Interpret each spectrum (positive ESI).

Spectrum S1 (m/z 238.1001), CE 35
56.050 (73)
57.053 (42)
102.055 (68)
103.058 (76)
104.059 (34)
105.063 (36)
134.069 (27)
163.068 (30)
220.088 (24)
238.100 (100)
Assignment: Ion formula C13H17ClNO+; adduct and structure open. This scan alone may not settle the call. Some main peaks are unassigned, so the spectrum may be mixed. Elutes at 6.8 min.

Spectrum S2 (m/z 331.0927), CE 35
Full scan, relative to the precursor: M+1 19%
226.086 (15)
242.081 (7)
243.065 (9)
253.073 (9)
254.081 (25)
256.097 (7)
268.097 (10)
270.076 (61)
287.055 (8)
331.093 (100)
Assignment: Likely COC(=O)c1c(C)nc(C)c(C(=O)O)c1-c1ccccc1[N+](=O)[O-] (C16H14N2O6, [M+H]+). (p = 0.70). Elutes at 6.8 min.
Chance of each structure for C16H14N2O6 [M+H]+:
0.70 COC(=O)c1c(C)nc(C)c(C(=O)O)c1-c1ccccc1[N+](=O)[O-]
0.30 none of these
Fragment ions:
226.086 C14H12NO2+
242.081 C14H12NO3+ loss of C2H3NO3
243.065 C14H11O4+ loss of C2H4N2O2
253.073 C15H11NO3+•
254.081 C15H12NO3+ loss of CH3NO3
256.097 C15H14NO3+ loss of CHNO3
270.076 C15H12NO4+ loss of CH3NO2
287.055 C15H11O6+ loss of CH4N2
331.093 precursor

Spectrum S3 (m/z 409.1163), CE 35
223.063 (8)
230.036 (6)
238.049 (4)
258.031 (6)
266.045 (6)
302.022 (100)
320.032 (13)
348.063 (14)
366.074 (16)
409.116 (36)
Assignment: C19H22ClN2O6+; most likely C19H21ClN2O6 as [M+H]+. No structure assigned. Some main peaks are unassigned, so the spectrum may be mixed. Elutes at 6.8 min.

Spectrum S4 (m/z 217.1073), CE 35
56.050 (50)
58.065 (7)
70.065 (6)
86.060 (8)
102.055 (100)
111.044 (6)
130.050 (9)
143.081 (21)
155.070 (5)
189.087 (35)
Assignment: Tentative composition C10H17O5+. The call may need more than this one scan. Some main peaks are unassigned, so the spectrum may be mixed. The spectrum may be mixed. Elutes at 6.9 min.

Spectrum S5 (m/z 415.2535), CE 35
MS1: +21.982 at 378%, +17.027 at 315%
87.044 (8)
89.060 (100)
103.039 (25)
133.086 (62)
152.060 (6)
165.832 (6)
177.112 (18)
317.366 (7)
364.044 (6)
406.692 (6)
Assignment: Likely Nonaethylene glycol, OCCOCCOCCOCCOCCOCCOCCOCCOCCO (C18H38O10, [M+H]+). Likely class: Organooxygen compounds. (p = 0.79). Elutes at 6.9 min.
Chance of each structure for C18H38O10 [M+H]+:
0.79 Nonaethylene glycol, OCCOCCOCCOCCOCCOCCOCCOCCOCCO
0.21 none of these
Fragment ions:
87.044 C4H7O2+
89.060 C4H9O2+
103.039 C4H7O3+
133.086 C6H13O3+
177.112 C8H17O4+

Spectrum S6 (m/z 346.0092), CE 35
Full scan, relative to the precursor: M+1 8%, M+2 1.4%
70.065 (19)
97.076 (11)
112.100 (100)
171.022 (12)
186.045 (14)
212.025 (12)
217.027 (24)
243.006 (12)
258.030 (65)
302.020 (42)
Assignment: Reads as iron adduct ion (FeC10H14N2O8+). This scan alone may not settle the call. (p = 0.81). Elutes at 6.9 min.

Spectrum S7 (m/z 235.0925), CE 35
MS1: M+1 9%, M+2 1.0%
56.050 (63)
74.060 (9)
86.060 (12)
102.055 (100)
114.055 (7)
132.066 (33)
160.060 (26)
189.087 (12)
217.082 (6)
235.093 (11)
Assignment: Likely Ethylenediaminetriacetic acid, O=C(O)CNCCN(CC(=O)O)CC(=O)O (C8H14N2O6, [M+H]+). Likely class: Carboxylic acids and derivatives. (p = 0.71). Elutes at 6.9 min.
Chance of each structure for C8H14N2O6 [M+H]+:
0.71 Ethylenediaminetriacetic acid, O=C(O)CNCCN(CC(=O)O)CC(=O)O
0.29 none of these
Fragment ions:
56.050 C3H6N+
74.060 C3H8NO+
86.060 C4H8NO+
102.055 C4H8NO2+
114.055 C5H8NO2+
132.066 C5H10NO3+
160.060 C6H10NO4+ loss of C2H5NO2
189.087 C7H13N2O4+ loss of CH2O2
217.082 C8H13N2O5+ loss of H2O
235.093 precursor

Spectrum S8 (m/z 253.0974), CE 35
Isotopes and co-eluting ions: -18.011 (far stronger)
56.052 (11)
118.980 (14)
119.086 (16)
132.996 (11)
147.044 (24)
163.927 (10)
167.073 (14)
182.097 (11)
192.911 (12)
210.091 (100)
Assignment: C15H13N2O2+; most likely C15H12N2O2 as [M+H]+. No structure assigned. (p = 0.80). Elutes at 6.9 min.
Chance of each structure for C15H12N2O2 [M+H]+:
0.14 Carbamazepine-10,11-epoxide, NC(=O)N1c2ccccc2C2OC2c2ccccc21
0.09 2-Hydroxycarbamazepine, NC(=O)N1c2ccccc2C=Cc2cc(O)ccc21
0.06 3-Hydroxycarbamazepine, NC(=O)N1c2ccccc2C=Cc2ccc(O)cc21
0.71 none of these
Fragment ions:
147.044 C9H7O2+
167.073 C12H9N+•
182.097 C13H12N+ loss of C2HNO2
210.091 C14H12NO+ loss of HNCO

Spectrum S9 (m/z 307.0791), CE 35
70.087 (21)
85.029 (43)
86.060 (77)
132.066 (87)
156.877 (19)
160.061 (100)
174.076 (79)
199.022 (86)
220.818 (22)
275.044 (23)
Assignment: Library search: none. No formula scored well. Small ions: 174.076 C7H12NO4+, 160.061 C6H10NO4+, 132.066 C5H10NO3+, 86.060 C4H8NO+, 85.029 C4H5O2+. Elutes at 6.9 min.

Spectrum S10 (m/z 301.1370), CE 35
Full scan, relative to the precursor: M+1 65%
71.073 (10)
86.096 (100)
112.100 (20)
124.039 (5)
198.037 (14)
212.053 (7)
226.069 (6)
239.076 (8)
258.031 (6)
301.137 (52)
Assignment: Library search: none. No formula scored well. Small ions: 86.096 C5H12N+. Often a marker: 86.096 (leucine or isoleucine immonium); isomers are possible. Elutes at 6.9 min.

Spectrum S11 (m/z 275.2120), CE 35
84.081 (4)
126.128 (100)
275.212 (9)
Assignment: [M+H]+ of C17H26N2O; best candidate, uncertain: Ropivacaine, CCCN1CCCCC1C(=O)Nc1c(C)cccc1C. Likely class: Carboxylic acids and derivatives. (p = 0.62). Elutes at 6.9 min.
Chance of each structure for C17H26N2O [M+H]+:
0.62 Ropivacaine, CCCN1CCCCC1C(=O)Nc1c(C)cccc1C
0.38 none of these
Fragment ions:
126.128 C8H16N+
275.212 precursor

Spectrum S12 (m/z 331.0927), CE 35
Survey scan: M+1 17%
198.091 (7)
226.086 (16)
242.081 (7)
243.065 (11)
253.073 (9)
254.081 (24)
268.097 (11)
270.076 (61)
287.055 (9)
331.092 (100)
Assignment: Likely COC(=O)c1c(C)nc(C)c(C(=O)O)c1-c1ccccc1[N+](=O)[O-] (C16H14N2O6, [M+H]+). (p = 0.70). Elutes at 6.9 min.
Chance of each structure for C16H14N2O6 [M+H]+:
0.70 COC(=O)c1c(C)nc(C)c(C(=O)O)c1-c1ccccc1[N+](=O)[O-]
0.30 none of these
Fragment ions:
198.091 C13H12NO+
226.086 C14H12NO2+
242.081 C14H12NO3+ loss of C2H3NO3
243.065 C14H11O4+ loss of C2H4N2O2
253.073 C15H11NO3+•
254.081 C15H12NO3+ loss of CH3NO3
270.076 C15H12NO4+ loss of CH3NO2
287.055 C15H11O6+ loss of CH4N2
331.092 precursor

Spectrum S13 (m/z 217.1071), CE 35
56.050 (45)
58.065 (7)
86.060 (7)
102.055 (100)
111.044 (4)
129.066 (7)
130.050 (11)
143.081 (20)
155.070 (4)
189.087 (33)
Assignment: Tentative composition C10H17O5+. The call may need more than this one scan. Some main peaks are unassigned, so the spectrum may be mixed. Elutes at 6.9 min.

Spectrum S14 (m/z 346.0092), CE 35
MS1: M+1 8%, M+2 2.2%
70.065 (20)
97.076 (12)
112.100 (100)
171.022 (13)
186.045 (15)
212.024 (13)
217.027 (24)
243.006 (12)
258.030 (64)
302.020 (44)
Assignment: Reads as iron adduct ion (FeC10H14N2O8+). This scan alone may not settle the call. (p = 0.81). Elutes at 7.0 min.

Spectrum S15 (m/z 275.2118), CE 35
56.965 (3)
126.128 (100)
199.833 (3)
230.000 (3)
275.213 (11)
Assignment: Tentatively Ropivacaine, CCCN1CCCCC1C(=O)Nc1c(C)cccc1C or a related isomer (C17H26N2O, [M+H]+). Likely class: Carboxylic acids and derivatives. (p = 0.53). Elutes at 7.0 min.
Chance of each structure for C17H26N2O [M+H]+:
0.44 Ropivacaine, CCCN1CCCCC1C(=O)Nc1c(C)cccc1C
0.56 none of these
Fragment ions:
126.128 C8H16N+
275.213 precursor

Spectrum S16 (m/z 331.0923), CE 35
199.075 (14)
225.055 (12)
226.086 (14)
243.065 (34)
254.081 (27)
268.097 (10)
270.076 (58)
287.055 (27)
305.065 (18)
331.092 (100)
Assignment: Reads as calcium adduct ion (CaC10H19N4O6+). (p = 0.62) The spectrum may be mixed. Elutes at 7.0 min.

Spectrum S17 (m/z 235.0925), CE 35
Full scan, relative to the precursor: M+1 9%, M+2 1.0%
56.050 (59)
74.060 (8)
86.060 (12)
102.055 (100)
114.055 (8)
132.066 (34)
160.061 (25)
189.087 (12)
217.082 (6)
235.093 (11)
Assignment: Likely Ethylenediaminetriacetic acid, O=C(O)CNCCN(CC(=O)O)CC(=O)O (C8H14N2O6, [M+H]+). Likely class: Carboxylic acids and derivatives. (p = 0.71). Elutes at 7.0 min.
Chance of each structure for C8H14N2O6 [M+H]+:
0.71 Ethylenediaminetriacetic acid, O=C(O)CNCCN(CC(=O)O)CC(=O)O
0.29 none of these
Fragment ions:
56.050 C3H6N+
74.060 C3H8NO+
86.060 C4H8NO+
102.055 C4H8NO2+
114.055 C5H8NO2+
132.066 C5H10NO3+
160.061 C6H10NO4+ loss of C2H5NO2
189.087 C7H13N2O4+ loss of CH2O2
217.082 C8H13N2O5+ loss of H2O
235.093 precursor

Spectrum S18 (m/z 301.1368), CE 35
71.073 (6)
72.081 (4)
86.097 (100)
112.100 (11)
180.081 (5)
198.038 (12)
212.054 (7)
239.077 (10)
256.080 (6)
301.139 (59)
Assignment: [M+H]+ of C17H20N2OS; best candidate, uncertain: Promethazine sulfoxide, CC(CN1c2ccccc2S(=O)c2ccccc21)N(C)C. Likely class: Benzothiazines. (p = 0.69). Elutes at 7.0 min.
Chance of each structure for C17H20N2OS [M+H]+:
0.69 Promethazine sulfoxide, CC(CN1c2ccccc2S(=O)c2ccccc21)N(C)C
0.31 none of these
Fragment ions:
86.097 C5H12N+
180.081 C13H10N+
198.038 C12H8NS+
212.054 C13H10NS+ loss of C4H11NO
256.080 C15H14NOS+ loss of C2H7N
301.139 precursor

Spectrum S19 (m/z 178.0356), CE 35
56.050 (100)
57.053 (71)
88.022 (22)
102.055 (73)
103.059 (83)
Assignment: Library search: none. No formula scored well. Small ions: 102.055 C4H8NO2+. Elutes at 7.0 min.

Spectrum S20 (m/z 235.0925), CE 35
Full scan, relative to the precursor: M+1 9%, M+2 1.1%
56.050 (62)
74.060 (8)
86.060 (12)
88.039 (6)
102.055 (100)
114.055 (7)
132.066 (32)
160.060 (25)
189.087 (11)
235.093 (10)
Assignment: Likely Ethylenediaminetriacetic acid, O=C(O)CNCCN(CC(=O)O)CC(=O)O (C8H14N2O6, [M+H]+). Likely class: Carboxylic acids and derivatives. (p = 0.71). Elutes at 7.0 min.
Chance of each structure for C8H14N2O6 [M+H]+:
0.71 Ethylenediaminetriacetic acid, O=C(O)CNCCN(CC(=O)O)CC(=O)O
0.29 none of these
Fragment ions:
56.050 C3H6N+
74.060 C3H8NO+
86.060 C4H8NO+
88.039 C3H6NO2+
102.055 C4H8NO2+
114.055 C5H8NO2+
132.066 C5H10NO3+
160.060 C6H10NO4+ loss of C2H5NO2
189.087 C7H13N2O4+ loss of CH2O2
235.093 precursor

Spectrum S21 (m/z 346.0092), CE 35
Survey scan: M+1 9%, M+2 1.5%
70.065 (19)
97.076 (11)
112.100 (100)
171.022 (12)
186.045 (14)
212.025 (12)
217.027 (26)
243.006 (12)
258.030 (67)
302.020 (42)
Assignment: Reads as iron adduct ion (FeC10H14N2O8+). This scan alone may not settle the call. (p = 0.81). Elutes at 7.1 min.

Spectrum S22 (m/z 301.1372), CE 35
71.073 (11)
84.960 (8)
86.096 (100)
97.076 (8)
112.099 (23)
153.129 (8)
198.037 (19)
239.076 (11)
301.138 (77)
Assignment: [M+H]+ of C17H20N2OS; best candidate, uncertain: Promethazine sulfoxide, CC(CN1c2ccccc2S(=O)c2ccccc21)N(C)C. Likely class: Benzothiazines. (p = 0.67) The spectrum may be mixed. Elutes at 7.1 min.
Chance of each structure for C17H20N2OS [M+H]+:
0.67 Promethazine sulfoxide, CC(CN1c2ccccc2S(=O)c2ccccc21)N(C)C
0.33 none of these
Fragment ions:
86.096 C5H12N+
97.076 C5H9N2+
198.037 C12H8NS+
239.076 C15H13NS+•
301.138 precursor

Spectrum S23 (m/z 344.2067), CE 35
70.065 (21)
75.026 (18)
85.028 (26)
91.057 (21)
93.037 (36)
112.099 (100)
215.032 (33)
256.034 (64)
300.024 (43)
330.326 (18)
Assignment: Ion formula C17H30NO6+; adduct and structure open. This scan alone may not settle the call. Some main peaks are unassigned, so the spectrum may be mixed. The spectrum may be mixed. Elutes at 7.1 min.

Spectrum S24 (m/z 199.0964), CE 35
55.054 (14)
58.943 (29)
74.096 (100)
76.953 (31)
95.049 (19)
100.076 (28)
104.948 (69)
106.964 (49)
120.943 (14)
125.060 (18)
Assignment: Tentative composition C10H15O4+. Some main peaks are unassigned, so the spectrum may be mixed. The spectrum may be mixed. Elutes at 7.1 min.

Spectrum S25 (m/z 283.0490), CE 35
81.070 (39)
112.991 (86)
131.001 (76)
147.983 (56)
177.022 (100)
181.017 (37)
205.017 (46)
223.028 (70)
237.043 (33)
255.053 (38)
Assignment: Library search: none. No formula scored well. Precursor loses CO to 255.053, CH2O2 to 237.043, C2H4O2 to 223.028. Small ions: 81.070 C6H9+. Elutes at 7.1 min.

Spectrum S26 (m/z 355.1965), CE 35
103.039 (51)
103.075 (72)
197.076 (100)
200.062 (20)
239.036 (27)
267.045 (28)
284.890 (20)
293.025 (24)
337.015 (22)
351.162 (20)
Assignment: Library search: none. No formula scored well. Small ions: 103.075 C5H11O2+, 103.039 C4H7O3+. Elutes at 7.1 min.

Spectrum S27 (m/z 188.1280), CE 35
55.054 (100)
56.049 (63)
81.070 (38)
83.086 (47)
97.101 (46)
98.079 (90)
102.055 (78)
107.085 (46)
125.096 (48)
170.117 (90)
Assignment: C9H18NO3+; most likely C9H17NO3 as [M+H]+. No structure assigned. Likely class: Fatty Acyls. (p = 0.87). Elutes at 7.1 min.
Chance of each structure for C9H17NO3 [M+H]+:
0.41 9-amino-9-oxononanoic acid, NC(=O)CCCCCCCC(=O)O
0.59 none of these
Fragment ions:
55.054 C4H7+
56.049 C3H6N+
81.070 C6H9+
83.086 C6H11+
97.101 C7H13+ loss of C2H5NO3
102.055 C4H8NO2+ loss of C5H10O
107.085 C8H11+ loss of CH7NO3
125.096 C8H13O+ loss of CH5NO2
170.117 C9H16NO2+ loss of H2O

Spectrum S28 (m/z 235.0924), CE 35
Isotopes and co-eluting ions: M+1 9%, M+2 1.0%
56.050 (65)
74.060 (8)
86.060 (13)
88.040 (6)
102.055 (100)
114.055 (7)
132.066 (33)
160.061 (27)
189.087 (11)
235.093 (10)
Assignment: Likely Ethylenediaminetriacetic acid, O=C(O)CNCCN(CC(=O)O)CC(=O)O (C8H14N2O6, [M+H]+). (p = 0.71). Elutes at 7.1 min.
Chance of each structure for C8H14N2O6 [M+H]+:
0.71 Ethylenediaminetriacetic acid, O=C(O)CNCCN(CC(=O)O)CC(=O)O
0.29 none of these
Fragment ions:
56.050 C3H6N+
74.060 C3H8NO+
86.060 C4H8NO+
88.040 C3H6NO2+
102.055 C4H8NO2+
114.055 C5H8NO2+
132.066 C5H10NO3+
160.061 C6H10NO4+ loss of C2H5NO2
189.087 C7H13N2O4+ loss of CH2O2
235.093 precursor

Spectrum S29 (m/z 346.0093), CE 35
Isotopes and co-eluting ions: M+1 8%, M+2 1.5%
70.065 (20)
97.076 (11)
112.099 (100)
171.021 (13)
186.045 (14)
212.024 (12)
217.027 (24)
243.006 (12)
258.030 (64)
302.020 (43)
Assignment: Reads as iron adduct ion (FeC10H14N2O8+). This scan alone may not settle the call. (p = 0.81). Elutes at 7.1 min.

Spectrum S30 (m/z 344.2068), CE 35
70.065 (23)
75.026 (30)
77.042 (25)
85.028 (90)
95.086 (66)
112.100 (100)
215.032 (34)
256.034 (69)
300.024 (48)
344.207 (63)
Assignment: Ion formula C17H30NO6+; adduct and structure open. This scan alone may not settle the call. Some main peaks are unassigned, so the spectrum may be mixed. The spectrum may be mixed. Elutes at 7.1 min.

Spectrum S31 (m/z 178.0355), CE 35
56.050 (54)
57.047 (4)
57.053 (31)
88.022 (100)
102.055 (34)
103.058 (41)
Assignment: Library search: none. No formula scored well. Small ions: 102.055 C4H8NO2+. The spectrum may be mixed. Elutes at 7.1 min.

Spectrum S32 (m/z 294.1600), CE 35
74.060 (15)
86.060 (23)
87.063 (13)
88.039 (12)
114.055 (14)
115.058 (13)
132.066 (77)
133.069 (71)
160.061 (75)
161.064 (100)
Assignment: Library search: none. No formula scored well. Small ions: 88.039 C3H6NO2+, 86.060 C4H8NO+, 74.060 C3H8NO+. The spectrum may be mixed. Elutes at 7.1 min.

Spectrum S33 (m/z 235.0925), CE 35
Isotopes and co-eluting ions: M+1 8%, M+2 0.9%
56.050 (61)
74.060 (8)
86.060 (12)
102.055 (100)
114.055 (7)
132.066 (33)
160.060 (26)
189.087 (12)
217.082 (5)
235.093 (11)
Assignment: Likely Ethylenediaminetriacetic acid, O=C(O)CNCCN(CC(=O)O)CC(=O)O (C8H14N2O6, [M+H]+). (p = 0.71). Elutes at 7.2 min.
Chance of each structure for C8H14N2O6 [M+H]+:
0.71 Ethylenediaminetriacetic acid, O=C(O)CNCCN(CC(=O)O)CC(=O)O
0.29 none of these
Fragment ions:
56.050 C3H6N+
74.060 C3H8NO+
86.060 C4H8NO+
102.055 C4H8NO2+
114.055 C5H8NO2+
132.066 C5H10NO3+
160.060 C6H10NO4+ loss of C2H5NO2
189.087 C7H13N2O4+ loss of CH2O2
217.082 C8H13N2O5+ loss of H2O
235.093 precursor

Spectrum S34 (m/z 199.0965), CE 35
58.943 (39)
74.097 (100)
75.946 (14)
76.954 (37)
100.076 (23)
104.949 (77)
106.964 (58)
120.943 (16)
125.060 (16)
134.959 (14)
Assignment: Tentative composition C10H15O4+. Some main peaks are unassigned, so the spectrum may be mixed. The spectrum may be mixed. Elutes at 7.2 min.

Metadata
Acquired on: Thermo Orbitrap ID-X tribrid
Study design: Plasma metabolomics of adult COVID-19 patients to find metabolite changes linked to disease severity (non-severe outpatients versus severe hospitalized patients).
Run type: pooled QC
Run details: material: Blood (plasma); chromatography: Reversed phase; Thermo Accucore C18 (100 2.1mm, 2.6um)
Project: Metabolomics of COVID patients
